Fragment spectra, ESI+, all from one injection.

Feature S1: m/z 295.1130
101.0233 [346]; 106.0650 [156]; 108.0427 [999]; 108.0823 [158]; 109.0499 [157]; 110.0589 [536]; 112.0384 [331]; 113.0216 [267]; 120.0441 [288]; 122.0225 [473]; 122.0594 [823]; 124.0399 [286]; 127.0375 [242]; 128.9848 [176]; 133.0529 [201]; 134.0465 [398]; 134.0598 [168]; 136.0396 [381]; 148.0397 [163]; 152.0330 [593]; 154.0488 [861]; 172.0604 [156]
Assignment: Small ions: 124.0399 C6H6NO2+, 106.0650 C7H8N+, 101.0233 C4H5O3+. No confident formula. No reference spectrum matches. Elutes at 1.2 min.

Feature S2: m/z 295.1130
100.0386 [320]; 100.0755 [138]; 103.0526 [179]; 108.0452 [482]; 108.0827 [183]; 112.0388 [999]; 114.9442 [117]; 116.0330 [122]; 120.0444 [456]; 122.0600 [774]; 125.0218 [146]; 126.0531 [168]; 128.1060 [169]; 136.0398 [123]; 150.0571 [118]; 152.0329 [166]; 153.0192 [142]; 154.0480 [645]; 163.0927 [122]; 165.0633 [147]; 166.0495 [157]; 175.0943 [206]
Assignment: Small ions: 116.0330 C4H6NO3+, 112.0388 C5H6NO2+. No confident formula. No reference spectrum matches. Elutes at 1.2 min.

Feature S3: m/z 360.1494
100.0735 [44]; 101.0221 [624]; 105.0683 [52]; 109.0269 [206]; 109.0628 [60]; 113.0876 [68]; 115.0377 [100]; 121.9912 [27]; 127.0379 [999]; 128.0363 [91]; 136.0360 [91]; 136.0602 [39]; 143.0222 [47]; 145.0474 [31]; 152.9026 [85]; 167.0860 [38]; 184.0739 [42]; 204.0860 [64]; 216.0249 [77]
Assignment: Tentative composition C12H26NO11+. Elutes at 1.3 min.
Fragment ions: 101.0221 C4H5O3+; 105.0683 C8H9+; 109.0269 C6H5O2+; 115.0377 C5H7O3+; 127.0379 C6H7O3+

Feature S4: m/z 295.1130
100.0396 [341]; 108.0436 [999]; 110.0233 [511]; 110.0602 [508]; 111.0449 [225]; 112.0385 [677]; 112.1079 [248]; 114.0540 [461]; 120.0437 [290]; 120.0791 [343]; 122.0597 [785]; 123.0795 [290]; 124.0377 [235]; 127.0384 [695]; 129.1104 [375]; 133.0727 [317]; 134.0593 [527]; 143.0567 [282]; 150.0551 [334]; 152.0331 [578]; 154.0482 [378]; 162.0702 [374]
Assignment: Small ions: 111.0449 C6H7O2+, 110.0233 C5H4NO2+, 100.0396 C4H6NO2+. No confident formula. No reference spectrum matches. Elutes at 1.3 min.

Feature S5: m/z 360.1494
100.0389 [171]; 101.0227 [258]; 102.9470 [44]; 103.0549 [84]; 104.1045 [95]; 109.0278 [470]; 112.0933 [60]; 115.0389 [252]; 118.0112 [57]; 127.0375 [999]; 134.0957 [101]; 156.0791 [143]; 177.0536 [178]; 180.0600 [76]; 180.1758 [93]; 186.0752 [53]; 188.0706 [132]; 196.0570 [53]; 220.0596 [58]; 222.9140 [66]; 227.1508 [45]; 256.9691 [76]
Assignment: Tentative composition C12H26NO11+. Elutes at 1.3 min.
Fragment ions: 100.0389 C4H6NO2+; 101.0227 C4H5O3+; 103.0549 C8H7+; 109.0278 C6H5O2+; 115.0389 C5H7O3+; 127.0375 C6H7O3+; 134.0957 C9H12N+; 156.0791 C11H10N+; 177.0536 C10H9O3+; 186.0752 C8H12NO4+; 188.0706 C11H10NO2+

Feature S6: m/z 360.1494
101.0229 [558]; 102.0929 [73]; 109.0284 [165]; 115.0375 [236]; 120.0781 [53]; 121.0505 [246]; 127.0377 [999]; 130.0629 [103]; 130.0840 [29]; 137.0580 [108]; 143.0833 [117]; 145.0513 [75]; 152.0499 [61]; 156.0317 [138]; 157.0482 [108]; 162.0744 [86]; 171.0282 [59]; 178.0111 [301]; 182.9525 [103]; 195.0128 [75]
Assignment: Ion formula C12H26NO11+; adduct and structure open. This scan alone may not settle the call. Elutes at 1.4 min.
Fragment ions: 101.0229 C4H5O3+; 109.0284 C6H5O2+; 115.0375 C5H7O3+; 121.0505 C4H9O4+; 127.0377 C6H7O3+; 137.0580 C8H9O2+; 152.0499 C11H6N+; 157.0482 C7H9O4+; 162.0744 C6H12NO4+; 171.0282 C7H7O5+; 195.0128 C5H7O8+

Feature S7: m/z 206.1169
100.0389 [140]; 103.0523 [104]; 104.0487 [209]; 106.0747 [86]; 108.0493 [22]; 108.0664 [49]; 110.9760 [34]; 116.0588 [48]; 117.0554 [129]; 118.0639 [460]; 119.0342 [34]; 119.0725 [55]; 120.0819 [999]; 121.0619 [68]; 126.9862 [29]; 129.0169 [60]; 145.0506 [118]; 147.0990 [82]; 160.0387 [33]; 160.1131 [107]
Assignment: Ion formula C12H16NO2+; adduct and structure open. This scan alone may not settle the call. Elutes at 1.5 min.

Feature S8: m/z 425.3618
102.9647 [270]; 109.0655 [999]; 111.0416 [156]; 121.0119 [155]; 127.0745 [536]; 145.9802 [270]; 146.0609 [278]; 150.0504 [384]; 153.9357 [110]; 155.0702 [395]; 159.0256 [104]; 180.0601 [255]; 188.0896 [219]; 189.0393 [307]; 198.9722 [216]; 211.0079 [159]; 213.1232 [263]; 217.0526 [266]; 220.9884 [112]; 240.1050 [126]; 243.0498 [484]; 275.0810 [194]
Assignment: Likely formula C26H48O4 ([M+H]+, ion C26H49O4+). Much of the strong signal is not assigned to this ion. Elutes at 1.5 min.

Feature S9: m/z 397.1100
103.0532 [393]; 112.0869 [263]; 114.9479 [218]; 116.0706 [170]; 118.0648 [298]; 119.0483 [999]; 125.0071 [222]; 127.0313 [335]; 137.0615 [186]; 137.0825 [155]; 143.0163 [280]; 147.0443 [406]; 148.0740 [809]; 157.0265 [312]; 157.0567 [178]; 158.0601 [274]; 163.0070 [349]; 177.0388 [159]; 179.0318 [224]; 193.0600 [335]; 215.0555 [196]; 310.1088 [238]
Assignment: Small ions: 118.0648 C8H8N+, 116.0706 C5H10NO2+. No confident formula. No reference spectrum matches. Elutes at 1.5 min.

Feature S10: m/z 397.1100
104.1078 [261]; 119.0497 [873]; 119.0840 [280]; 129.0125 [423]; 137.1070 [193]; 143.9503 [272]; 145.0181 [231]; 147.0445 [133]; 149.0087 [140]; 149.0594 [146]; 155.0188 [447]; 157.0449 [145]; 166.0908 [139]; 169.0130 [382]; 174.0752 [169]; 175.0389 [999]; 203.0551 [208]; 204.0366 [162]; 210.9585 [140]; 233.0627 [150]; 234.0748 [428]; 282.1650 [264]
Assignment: Small ions: 137.1070 C8H13N2+, 104.1078 C5H14NO+. No confident formula. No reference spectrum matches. Elutes at 1.5 min.

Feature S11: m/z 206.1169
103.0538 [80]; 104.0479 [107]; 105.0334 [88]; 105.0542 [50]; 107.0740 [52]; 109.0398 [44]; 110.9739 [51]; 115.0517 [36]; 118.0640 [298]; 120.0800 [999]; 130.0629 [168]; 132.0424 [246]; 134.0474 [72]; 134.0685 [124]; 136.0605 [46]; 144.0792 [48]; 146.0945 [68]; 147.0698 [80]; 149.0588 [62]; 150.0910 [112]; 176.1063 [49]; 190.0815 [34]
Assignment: Likely formula C12H15NO2 ([M+H]+, ion C12H16NO2+). Elutes at 1.5 min.
Fragment ions: 103.0538 C8H7+; 104.0479 C7H6N+; 105.0334 C7H5O+; 118.0640 C8H8N+; 120.0800 C8H10N+; 144.0792 C10H10N+; 146.0945 C10H12N+; 149.0588 C9H9O2+; 150.0910 C9H12NO+; 176.1063 C11H14NO+
Possible structures for C12H15NO2 [M+H]+ (probability): 1-(4-morpholin-4-ylphenyl)ethanone, CC(=O)c1ccc(N2CCOCC2)cc1 (18%); something else (82%)

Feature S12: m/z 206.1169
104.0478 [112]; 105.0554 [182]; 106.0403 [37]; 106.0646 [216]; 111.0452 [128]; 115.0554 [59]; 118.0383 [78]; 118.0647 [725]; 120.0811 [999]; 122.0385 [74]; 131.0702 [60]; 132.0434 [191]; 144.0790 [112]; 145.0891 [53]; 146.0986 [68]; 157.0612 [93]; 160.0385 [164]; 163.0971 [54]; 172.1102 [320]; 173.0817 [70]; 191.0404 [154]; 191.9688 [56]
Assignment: Likely formula C12H15NO2 ([M+H]+, ion C12H16NO2+). Elutes at 1.6 min.
Fragment ions: 104.0478 C7H6N+; 106.0646 C7H8N+; 118.0647 C8H8N+; 120.0811 C8H10N+; 132.0434 C8H6NO+; 144.0790 C10H10N+
Possible structures for C12H15NO2 [M+H]+ (probability): Diglycidyl aniline, c1ccc(N(CC2CO2)CC2CO2)cc1 (46%); something else (54%)

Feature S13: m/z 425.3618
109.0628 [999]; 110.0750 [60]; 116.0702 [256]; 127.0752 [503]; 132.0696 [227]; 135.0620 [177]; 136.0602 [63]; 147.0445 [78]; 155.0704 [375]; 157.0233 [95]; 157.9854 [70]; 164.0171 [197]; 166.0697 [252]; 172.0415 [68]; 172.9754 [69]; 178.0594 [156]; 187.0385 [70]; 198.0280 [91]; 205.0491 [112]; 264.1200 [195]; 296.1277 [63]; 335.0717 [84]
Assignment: Tentative composition C26H49O4+. Much of the strong signal is not assigned to this ion. Elutes at 1.6 min.

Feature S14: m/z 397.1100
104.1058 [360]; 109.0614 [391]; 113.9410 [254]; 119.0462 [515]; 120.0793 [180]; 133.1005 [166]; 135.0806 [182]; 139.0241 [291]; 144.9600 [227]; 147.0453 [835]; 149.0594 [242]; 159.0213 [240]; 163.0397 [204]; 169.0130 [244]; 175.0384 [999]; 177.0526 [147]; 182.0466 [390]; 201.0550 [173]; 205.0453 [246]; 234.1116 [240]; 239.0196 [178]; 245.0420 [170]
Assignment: Small ions: 104.1058 C5H14NO+. No confident formula. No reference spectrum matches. Elutes at 1.6 min.

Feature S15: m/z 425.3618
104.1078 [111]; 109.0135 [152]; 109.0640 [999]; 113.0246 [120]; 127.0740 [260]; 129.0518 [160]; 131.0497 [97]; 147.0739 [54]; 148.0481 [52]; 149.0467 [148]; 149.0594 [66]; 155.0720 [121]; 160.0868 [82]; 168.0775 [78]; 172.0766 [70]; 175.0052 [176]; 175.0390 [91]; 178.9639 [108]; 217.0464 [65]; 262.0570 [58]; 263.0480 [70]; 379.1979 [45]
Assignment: Tentatively DINCH, CC(C)CCCCCCOC(=O)C1CCCCC1C(=O)OCCCCCCC(C)C (C26H48O4, [M+H]+). Elutes at 1.6 min.
Fragment ions: 109.0640 C7H9O+; 127.0740 C7H11O2+; 131.0497 C9H7O+; 149.0594 C9H9O2+
Possible structures for C26H48O4 [M+H]+ (probability): DINCH, CC(C)CCCCCCOC(=O)C1CCCCC1C(=O)OCCCCCCC(C)C (56%); something else (44%)

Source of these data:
Species: Oldenlandia diffusa
Acquired on: 6545 Q-TOF LC/MS
Study design: Herbal medicine extract of Oldenlandia diffusa (BHSSC) was prepared with 50% ethanol and profiled by LC-Q-TOF in positive ion mode. Five replicate data-dependent acquisition runs are provided with no comparison groups.
Preparation in this study: 50% ethanol extract; LC-Q-TOF (Agilent 6545), positive ion mode, data-dependent acquisition.
Run details: extract: 50% ethanol; material: herbal medicine (traditional Chinese medicine) extract
Project: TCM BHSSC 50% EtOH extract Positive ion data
Keywords: TCM, 50% EtOH extract
Repository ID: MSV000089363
